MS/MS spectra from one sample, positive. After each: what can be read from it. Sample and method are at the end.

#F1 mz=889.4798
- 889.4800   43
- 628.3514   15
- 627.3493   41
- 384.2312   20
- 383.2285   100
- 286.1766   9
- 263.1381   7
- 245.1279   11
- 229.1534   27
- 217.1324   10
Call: Tentatively CCC(C)C(NC(=O)C1CCCN1C(=O)CNC(=O)C1CCCN1C(=O)C(Cc1ccccc1)NC(=O)C1CCCN1C(=O)C(Cc1ccc(O)cc1)NC(=O)C(N)C(C)C)C(=O)O or a related isomer (C46H64N8O10, [M+H]+). (p = 0.51). tR 220 s.
Possible structures for C46H64N8O10 [M+H]+ (probability): 38% CCC(C)C(NC(=O)C1CCCN1C(=O)CNC(=O)C1CCCN1C(=O)C(Cc1ccccc1)NC(=O)C1CCCN1C(=O)C(Cc1ccc(O)cc1)NC(=O)C(N)C(C)C)C(=O)O; 62% not listed
Peaks: 217.1324 C13H17N2O+; 229.1534 C11H21N2O3+; 245.1279 C14H17N2O2+; 263.1381 C14H19N2O3+; 889.4800 C46H65N8O10+ precursor

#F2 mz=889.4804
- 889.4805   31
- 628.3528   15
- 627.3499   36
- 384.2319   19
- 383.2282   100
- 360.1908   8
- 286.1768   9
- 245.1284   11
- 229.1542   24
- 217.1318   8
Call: Tentatively CCC(C)C(NC(=O)C1CCCN1C(=O)CNC(=O)C1CCCN1C(=O)C(Cc1ccccc1)NC(=O)C1CCCN1C(=O)C(Cc1ccc(O)cc1)NC(=O)C(N)C(C)C)C(=O)O or a related isomer (C46H64N8O10, [M+H]+). (p = 0.51). tR 219 s.
Possible structures for C46H64N8O10 [M+H]+ (probability): 38% CCC(C)C(NC(=O)C1CCCN1C(=O)CNC(=O)C1CCCN1C(=O)C(Cc1ccccc1)NC(=O)C1CCCN1C(=O)C(Cc1ccc(O)cc1)NC(=O)C(N)C(C)C)C(=O)O; 62% not listed
Peaks: 229.1542 C11H21N2O3+; 245.1284 C14H17N2O2+; 889.4805 C46H65N8O10+ precursor

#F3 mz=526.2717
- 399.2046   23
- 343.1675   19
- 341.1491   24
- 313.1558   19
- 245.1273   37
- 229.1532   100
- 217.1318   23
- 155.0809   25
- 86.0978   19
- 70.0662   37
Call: Tentative composition C23H41N3NaO9+. This ion alone may not settle the call. (p = 0.59). tR 219 s.
Peaks: 155.0809 C7H11N2O2+

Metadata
Acquired on: impact
Sample metadata: medium: LB; setting: static 24-well plate, 37 C; run type: medium control; time: 72 h
Data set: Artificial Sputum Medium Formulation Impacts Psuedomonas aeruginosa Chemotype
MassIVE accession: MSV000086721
